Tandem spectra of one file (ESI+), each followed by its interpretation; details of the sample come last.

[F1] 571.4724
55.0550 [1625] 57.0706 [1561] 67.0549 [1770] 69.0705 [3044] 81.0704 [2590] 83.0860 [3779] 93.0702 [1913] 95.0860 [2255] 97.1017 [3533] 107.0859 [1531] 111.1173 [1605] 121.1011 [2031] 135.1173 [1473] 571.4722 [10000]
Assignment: Best ion formula, uncertain: C37H63O4+. Elutes at 383 s.
Annotated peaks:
  55.0550 C4H7+
  57.0706 C4H9+
  67.0549 C5H7+
  69.0705 C5H9+
  81.0704 C6H9+
  83.0860 C6H11+
  93.0702 C7H9+
  95.0860 C7H11+
  97.1017 C7H13+
  107.0859 C8H11+
  111.1173 C8H15+
  121.1011 C9H13+
  135.1173 C10H15+
  571.4722 precursor

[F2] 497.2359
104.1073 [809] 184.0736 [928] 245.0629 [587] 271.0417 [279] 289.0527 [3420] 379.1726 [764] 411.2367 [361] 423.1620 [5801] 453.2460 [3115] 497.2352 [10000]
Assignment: Neutral losses: CO2 to 453.2460. Fragments with one fitting formula: 104.1073 C5H14NO+. Elutes at 384 s.

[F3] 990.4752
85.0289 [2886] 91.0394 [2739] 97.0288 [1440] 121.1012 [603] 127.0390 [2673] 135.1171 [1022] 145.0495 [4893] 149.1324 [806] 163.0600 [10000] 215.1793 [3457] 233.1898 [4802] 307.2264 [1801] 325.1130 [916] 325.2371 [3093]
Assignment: Fragments with one fitting formula: 149.1324 C11H17+, 135.1171 C10H15+, 127.0390 C6H7O3+, 121.1012 C9H13+, 97.0288 C5H5O2+, 91.0394 C3H7O3+, 85.0289 C4H5O2+. Elutes at 385 s.

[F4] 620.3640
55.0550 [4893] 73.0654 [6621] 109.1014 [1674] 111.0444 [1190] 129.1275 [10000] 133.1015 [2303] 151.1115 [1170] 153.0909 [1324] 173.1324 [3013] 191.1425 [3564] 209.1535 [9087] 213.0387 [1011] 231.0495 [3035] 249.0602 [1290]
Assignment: C30H54NO12+; most likely C30H50O12 as [M+NH4]+. No structure assigned. (p = 0.78). Elutes at 385 s.
Annotated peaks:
  55.0550 C4H7+
  73.0654 C4H9O+
  109.1014 C8H13+
  111.0444 C6H7O2+
  129.1275 C8H17O+
  133.1015 C10H13+
  151.1115 C10H15O+
  153.0909 C9H13O2+
  173.1324 C13H17+
  191.1425 C13H19O+
  209.1535 C13H21O2+
  213.0387 C9H9O6+
  231.0495 C9H11O7+
  249.0602 C9H13O8+

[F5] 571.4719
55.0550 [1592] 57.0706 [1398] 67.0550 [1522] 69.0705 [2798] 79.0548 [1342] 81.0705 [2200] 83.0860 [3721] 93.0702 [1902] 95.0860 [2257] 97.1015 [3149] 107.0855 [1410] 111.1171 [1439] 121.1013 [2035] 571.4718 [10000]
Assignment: Best ion formula, uncertain: C37H63O4+. Elutes at 385 s.
Annotated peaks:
  55.0550 C4H7+
  57.0706 C4H9+
  67.0550 C5H7+
  69.0705 C5H9+
  79.0548 C6H7+
  81.0705 C6H9+
  83.0860 C6H11+
  93.0702 C7H9+
  95.0860 C7H11+
  97.1015 C7H13+
  107.0855 C8H11+
  111.1171 C8H15+
  121.1013 C9H13+
  571.4718 precursor

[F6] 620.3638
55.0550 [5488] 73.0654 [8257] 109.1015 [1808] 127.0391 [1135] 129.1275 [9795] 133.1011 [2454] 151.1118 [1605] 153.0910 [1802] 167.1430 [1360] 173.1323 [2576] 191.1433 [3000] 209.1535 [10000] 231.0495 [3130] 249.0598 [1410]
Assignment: C30H54NO12+; most likely C30H50O12 as [M+NH4]+. No structure assigned. (p = 0.78). Elutes at 387 s.
Annotated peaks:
  55.0550 C4H7+
  73.0654 C4H9O+
  109.1015 C8H13+
  127.0391 C6H7O3+
  129.1275 C8H17O+
  133.1011 C10H13+
  151.1118 C10H15O+
  153.0910 C9H13O2+
  167.1430 C11H19O+
  173.1323 C13H17+
  191.1433 C13H19O+
  209.1535 C13H21O2+
  231.0495 C9H11O7+

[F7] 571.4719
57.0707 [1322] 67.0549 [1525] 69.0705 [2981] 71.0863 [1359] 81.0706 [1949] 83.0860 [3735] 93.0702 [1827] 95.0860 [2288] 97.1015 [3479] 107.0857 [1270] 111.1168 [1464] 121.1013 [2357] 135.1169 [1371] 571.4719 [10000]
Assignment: Best ion formula, uncertain: C37H63O4+. Elutes at 387 s.
Annotated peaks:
  57.0707 C4H9+
  67.0549 C5H7+
  69.0705 C5H9+
  71.0863 C5H11+
  81.0706 C6H9+
  83.0860 C6H11+
  93.0702 C7H9+
  95.0860 C7H11+
  97.1015 C7H13+
  107.0857 C8H11+
  111.1168 C8H15+
  121.1013 C9H13+
  135.1169 C10H15+
  571.4719 precursor

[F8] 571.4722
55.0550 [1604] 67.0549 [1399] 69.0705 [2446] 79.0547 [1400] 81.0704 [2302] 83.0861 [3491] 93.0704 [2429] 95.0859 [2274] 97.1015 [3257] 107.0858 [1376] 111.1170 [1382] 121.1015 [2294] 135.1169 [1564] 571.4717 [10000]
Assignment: Best ion formula, uncertain: C37H63O4+. Elutes at 388 s.
Annotated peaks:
  55.0550 C4H7+
  67.0549 C5H7+
  69.0705 C5H9+
  79.0547 C6H7+
  81.0704 C6H9+
  83.0861 C6H11+
  93.0704 C7H9+
  95.0859 C7H11+
  97.1015 C7H13+
  107.0858 C8H11+
  111.1170 C8H15+
  121.1015 C9H13+
  135.1169 C10H15+
  571.4717 precursor

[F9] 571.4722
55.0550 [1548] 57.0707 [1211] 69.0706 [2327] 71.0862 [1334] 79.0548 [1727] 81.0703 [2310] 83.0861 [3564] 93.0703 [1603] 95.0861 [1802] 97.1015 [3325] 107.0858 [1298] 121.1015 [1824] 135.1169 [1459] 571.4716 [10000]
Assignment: Best ion formula, uncertain: C37H63O4+. Elutes at 389 s.
Annotated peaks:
  55.0550 C4H7+
  57.0707 C4H9+
  69.0706 C5H9+
  71.0862 C5H11+
  79.0548 C6H7+
  81.0703 C6H9+
  83.0861 C6H11+
  93.0703 C7H9+
  95.0861 C7H11+
  97.1015 C7H13+
  107.0858 C8H11+
  121.1015 C9H13+
  135.1169 C10H15+
  571.4716 precursor

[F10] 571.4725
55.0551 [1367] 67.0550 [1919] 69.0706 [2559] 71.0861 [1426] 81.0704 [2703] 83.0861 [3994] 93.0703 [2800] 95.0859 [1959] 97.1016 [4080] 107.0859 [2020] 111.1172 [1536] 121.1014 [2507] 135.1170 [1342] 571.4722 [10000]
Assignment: Best ion formula, uncertain: C37H63O4+. Elutes at 391 s.
Annotated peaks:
  55.0551 C4H7+
  67.0550 C5H7+
  69.0706 C5H9+
  71.0861 C5H11+
  81.0704 C6H9+
  83.0861 C6H11+
  93.0703 C7H9+
  95.0859 C7H11+
  97.1016 C7H13+
  107.0859 C8H11+
  111.1172 C8H15+
  121.1014 C9H13+
  135.1170 C10H15+
  571.4722 precursor

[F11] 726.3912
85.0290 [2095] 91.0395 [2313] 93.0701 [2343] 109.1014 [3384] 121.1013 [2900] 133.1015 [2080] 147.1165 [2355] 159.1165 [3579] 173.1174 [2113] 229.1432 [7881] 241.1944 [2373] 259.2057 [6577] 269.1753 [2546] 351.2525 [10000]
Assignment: Best ion formula, uncertain: C33H60NO16+. (p = 0.59). Elutes at 392 s.
Annotated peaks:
  85.0290 C4H5O2+
  91.0395 C3H7O3+
  93.0701 C7H9+
  109.1014 C8H13+
  121.1013 C9H13+
  133.1015 C10H13+
  147.1165 C11H15+
  159.1165 C12H15+
  173.1174 C9H17O3+
  229.1432 C12H21O4+
  259.2057 C18H27O+
  269.1753 C15H25O4+
  351.2525 C21H35O4+

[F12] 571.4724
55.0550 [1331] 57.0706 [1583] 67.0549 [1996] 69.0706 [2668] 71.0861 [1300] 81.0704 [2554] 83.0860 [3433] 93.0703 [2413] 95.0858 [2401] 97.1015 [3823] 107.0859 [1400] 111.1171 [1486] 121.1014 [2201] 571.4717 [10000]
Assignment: Best ion formula, uncertain: C37H63O4+. Elutes at 392 s.
Annotated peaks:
  55.0550 C4H7+
  57.0706 C4H9+
  67.0549 C5H7+
  69.0706 C5H9+
  71.0861 C5H11+
  81.0704 C6H9+
  83.0860 C6H11+
  93.0703 C7H9+
  95.0858 C7H11+
  97.1015 C7H13+
  107.0859 C8H11+
  111.1171 C8H15+
  121.1014 C9H13+
  571.4717 precursor

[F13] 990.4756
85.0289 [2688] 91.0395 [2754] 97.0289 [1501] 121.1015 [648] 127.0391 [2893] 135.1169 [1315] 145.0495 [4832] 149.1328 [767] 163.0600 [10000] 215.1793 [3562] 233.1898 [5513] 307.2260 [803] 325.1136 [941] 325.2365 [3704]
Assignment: Fragments with one fitting formula: 149.1328 C11H17+, 135.1169 C10H15+, 127.0391 C6H7O3+, 121.1015 C9H13+, 97.0289 C5H5O2+, 91.0395 C3H7O3+, 85.0289 C4H5O2+. Elutes at 393 s.

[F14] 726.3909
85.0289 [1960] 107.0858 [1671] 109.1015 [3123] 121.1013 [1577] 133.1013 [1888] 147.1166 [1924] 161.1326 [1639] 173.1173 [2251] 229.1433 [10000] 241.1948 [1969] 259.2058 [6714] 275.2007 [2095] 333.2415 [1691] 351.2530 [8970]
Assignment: Best ion formula, uncertain: C33H60NO16+. (p = 0.59). Elutes at 393 s.
Annotated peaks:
  85.0289 C4H5O2+
  107.0858 C8H11+
  109.1015 C8H13+
  121.1013 C9H13+
  133.1013 C10H13+
  147.1166 C11H15+
  161.1326 C12H17+
  173.1173 C9H17O3+
  229.1433 C12H21O4+
  241.1948 C18H25+
  259.2058 C18H27O+
  275.2007 C18H27O2+
  351.2530 C21H35O4+

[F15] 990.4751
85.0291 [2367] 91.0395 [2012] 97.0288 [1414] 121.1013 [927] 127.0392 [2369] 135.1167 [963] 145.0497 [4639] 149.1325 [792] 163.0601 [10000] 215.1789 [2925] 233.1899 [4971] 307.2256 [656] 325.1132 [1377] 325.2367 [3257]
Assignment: Fragments with one fitting formula: 149.1325 C11H17+, 145.0497 C6H9O4+, 135.1167 C10H15+, 127.0392 C6H7O3+, 121.1013 C9H13+, 97.0288 C5H5O2+, 91.0395 C3H7O3+, 85.0291 C4H5O2+. Elutes at 394 s.

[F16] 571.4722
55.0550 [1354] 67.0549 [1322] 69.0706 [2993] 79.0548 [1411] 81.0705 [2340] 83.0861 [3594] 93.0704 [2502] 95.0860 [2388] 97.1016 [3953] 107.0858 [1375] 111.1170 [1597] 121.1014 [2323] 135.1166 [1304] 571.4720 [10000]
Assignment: Best ion formula, uncertain: C37H63O4+. Elutes at 394 s.
Annotated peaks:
  55.0550 C4H7+
  67.0549 C5H7+
  69.0706 C5H9+
  79.0548 C6H7+
  81.0705 C6H9+
  83.0861 C6H11+
  93.0704 C7H9+
  95.0860 C7H11+
  97.1016 C7H13+
  107.0858 C8H11+
  111.1170 C8H15+
  121.1014 C9H13+
  135.1166 C10H15+
  571.4720 precursor

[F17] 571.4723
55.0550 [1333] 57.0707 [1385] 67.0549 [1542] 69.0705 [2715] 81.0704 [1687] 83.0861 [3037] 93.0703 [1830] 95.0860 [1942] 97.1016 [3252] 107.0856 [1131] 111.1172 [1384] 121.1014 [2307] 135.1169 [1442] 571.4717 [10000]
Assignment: Best ion formula, uncertain: C37H63O4+. Elutes at 396 s.
Annotated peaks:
  55.0550 C4H7+
  57.0707 C4H9+
  67.0549 C5H7+
  69.0705 C5H9+
  81.0704 C6H9+
  83.0861 C6H11+
  93.0703 C7H9+
  95.0860 C7H11+
  97.1016 C7H13+
  107.0856 C8H11+
  111.1172 C8H15+
  121.1014 C9H13+
  135.1169 C10H15+
  571.4717 precursor

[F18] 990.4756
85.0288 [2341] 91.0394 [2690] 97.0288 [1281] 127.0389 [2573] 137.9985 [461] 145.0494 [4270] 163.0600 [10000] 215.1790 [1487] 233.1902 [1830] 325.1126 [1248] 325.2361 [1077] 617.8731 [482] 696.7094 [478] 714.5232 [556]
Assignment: Fragments with one fitting formula: 127.0389 C6H7O3+, 97.0288 C5H5O2+, 91.0394 C3H7O3+, 85.0288 C4H5O2+. Elutes at 397 s.

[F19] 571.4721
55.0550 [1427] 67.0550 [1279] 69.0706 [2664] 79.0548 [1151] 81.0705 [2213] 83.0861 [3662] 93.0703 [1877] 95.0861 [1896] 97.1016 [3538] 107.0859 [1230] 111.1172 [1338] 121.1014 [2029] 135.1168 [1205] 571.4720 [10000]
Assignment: Best ion formula, uncertain: C37H63O4+. Elutes at 398 s.
Annotated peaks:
  55.0550 C4H7+
  67.0550 C5H7+
  69.0706 C5H9+
  79.0548 C6H7+
  81.0705 C6H9+
  83.0861 C6H11+
  93.0703 C7H9+
  95.0861 C7H11+
  97.1016 C7H13+
  107.0859 C8H11+
  111.1172 C8H15+
  121.1014 C9H13+
  135.1168 C10H15+
  571.4720 precursor

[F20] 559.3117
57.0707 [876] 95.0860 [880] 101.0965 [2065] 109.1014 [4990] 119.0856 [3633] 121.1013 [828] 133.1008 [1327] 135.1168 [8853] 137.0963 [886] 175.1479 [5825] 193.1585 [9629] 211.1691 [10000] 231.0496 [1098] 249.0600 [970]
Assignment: Best ion formula, uncertain: C28H47O11+. Another ion of the same compound would help confirm this. (p = 0.83). Elutes at 398 s.
Annotated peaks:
  57.0707 C4H9+
  95.0860 C7H11+
  101.0965 C6H13O+
  109.1014 C8H13+
  119.0856 C9H11+
  121.1013 C9H13+
  133.1008 C10H13+
  135.1168 C10H15+
  137.0963 C9H13O+
  175.1479 C13H19+
  193.1585 C13H21O+
  211.1691 C13H23O2+
  231.0496 C9H11O7+
  249.0600 C9H13O8+

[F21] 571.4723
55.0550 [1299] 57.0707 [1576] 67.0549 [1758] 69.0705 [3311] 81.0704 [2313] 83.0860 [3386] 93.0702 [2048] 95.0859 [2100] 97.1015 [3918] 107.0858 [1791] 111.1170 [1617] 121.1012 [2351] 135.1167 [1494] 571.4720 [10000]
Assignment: Best ion formula, uncertain: C37H63O4+. Elutes at 399 s.
Annotated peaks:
  55.0550 C4H7+
  57.0707 C4H9+
  67.0549 C5H7+
  69.0705 C5H9+
  81.0704 C6H9+
  83.0860 C6H11+
  93.0702 C7H9+
  95.0859 C7H11+
  97.1015 C7H13+
  107.0858 C8H11+
  111.1170 C8H15+
  121.1012 C9H13+
  135.1167 C10H15+
  571.4720 precursor

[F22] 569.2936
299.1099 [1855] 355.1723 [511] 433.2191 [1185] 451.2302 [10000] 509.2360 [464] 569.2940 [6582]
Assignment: Best ion formula, uncertain: C29H45O11+. This scan alone may not settle the call. Elutes at 399 s.

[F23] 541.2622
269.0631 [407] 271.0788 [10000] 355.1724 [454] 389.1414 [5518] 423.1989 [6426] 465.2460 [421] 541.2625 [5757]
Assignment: Tentative formulas, best first: C25H42NaO11+ (91% of fragment height); C31H41O6S+ (91% of fragment height). Elutes at 400 s.

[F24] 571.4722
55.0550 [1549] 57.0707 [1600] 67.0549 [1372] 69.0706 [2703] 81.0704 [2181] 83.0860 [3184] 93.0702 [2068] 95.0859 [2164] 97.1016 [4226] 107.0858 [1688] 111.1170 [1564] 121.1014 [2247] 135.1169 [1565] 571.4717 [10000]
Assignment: Best ion formula, uncertain: C37H63O4+. Elutes at 400 s.
Annotated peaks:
  55.0550 C4H7+
  57.0707 C4H9+
  67.0549 C5H7+
  69.0706 C5H9+
  81.0704 C6H9+
  83.0860 C6H11+
  93.0702 C7H9+
  95.0859 C7H11+
  97.1016 C7H13+
  107.0858 C8H11+
  111.1170 C8H15+
  121.1014 C9H13+
  135.1169 C10H15+
  571.4717 precursor

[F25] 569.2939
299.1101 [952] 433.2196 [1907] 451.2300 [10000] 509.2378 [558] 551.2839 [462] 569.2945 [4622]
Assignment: Best ion formula, uncertain: C29H45O11+. This scan alone may not settle the call. Elutes at 400 s.

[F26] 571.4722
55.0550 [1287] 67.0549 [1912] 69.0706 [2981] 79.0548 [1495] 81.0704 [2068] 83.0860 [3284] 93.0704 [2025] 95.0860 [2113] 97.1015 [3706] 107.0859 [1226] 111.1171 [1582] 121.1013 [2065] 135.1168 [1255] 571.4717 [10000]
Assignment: Best ion formula, uncertain: C37H63O4+. Elutes at 401 s.
Annotated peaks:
  55.0550 C4H7+
  67.0549 C5H7+
  69.0706 C5H9+
  79.0548 C6H7+
  81.0704 C6H9+
  83.0860 C6H11+
  93.0704 C7H9+
  95.0860 C7H11+
  97.1015 C7H13+
  107.0859 C8H11+
  111.1171 C8H15+
  121.1013 C9H13+
  135.1168 C10H15+
  571.4717 precursor

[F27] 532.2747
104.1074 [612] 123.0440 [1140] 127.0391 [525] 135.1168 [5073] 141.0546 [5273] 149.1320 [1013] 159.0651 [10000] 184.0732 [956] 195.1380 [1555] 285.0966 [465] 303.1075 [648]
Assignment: Tentative formulas, best first: C25H42NO11+ (88% of fragment height). Under C25H42NO11+: main product ions: 303.1075 C13H19O8+, 285.0966 C13H17O7+, 195.1380 C12H19O2+, 159.0651 C7H11O4+, 149.1320 C11H17+, 141.0546 C7H9O3+, 135.1168 C10H15+, 127.0391 C6H7O3+, 123.0440 C7H7O2+. Elutes at 402 s.

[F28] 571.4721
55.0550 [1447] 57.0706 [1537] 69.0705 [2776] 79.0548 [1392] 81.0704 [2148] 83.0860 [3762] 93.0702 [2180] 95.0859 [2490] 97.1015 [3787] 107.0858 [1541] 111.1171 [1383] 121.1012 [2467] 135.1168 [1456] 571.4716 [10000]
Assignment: Best ion formula, uncertain: C37H63O4+. Elutes at 403 s.
Annotated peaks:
  55.0550 C4H7+
  57.0706 C4H9+
  69.0705 C5H9+
  79.0548 C6H7+
  81.0704 C6H9+
  83.0860 C6H11+
  93.0702 C7H9+
  95.0859 C7H11+
  97.1015 C7H13+
  107.0858 C8H11+
  111.1171 C8H15+
  121.1012 C9H13+
  135.1168 C10H15+
  571.4716 precursor

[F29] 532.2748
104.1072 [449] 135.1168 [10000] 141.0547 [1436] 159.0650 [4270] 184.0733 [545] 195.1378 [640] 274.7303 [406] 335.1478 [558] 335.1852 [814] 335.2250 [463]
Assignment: Tentative formulas, best first: C25H42NO11+ (76% of fragment height). Top candidate: [M+NH4]+ of C25H38O11. Under C25H42NO11+: fragment formulas: 335.1852 C19H27O5+, 195.1378 C12H19O2+, 159.0650 C7H11O4+, 141.0547 C7H9O3+, 135.1168 C10H15+. Elutes at 403 s.

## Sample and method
Organism or sample type: Levisticum officinale
MS platform: Orbitrap Fusion
Study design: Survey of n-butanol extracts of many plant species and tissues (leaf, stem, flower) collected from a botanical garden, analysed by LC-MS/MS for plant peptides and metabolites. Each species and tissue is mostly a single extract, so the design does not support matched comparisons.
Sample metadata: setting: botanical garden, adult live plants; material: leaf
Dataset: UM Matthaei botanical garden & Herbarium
Tags: Plant peptides
Accession: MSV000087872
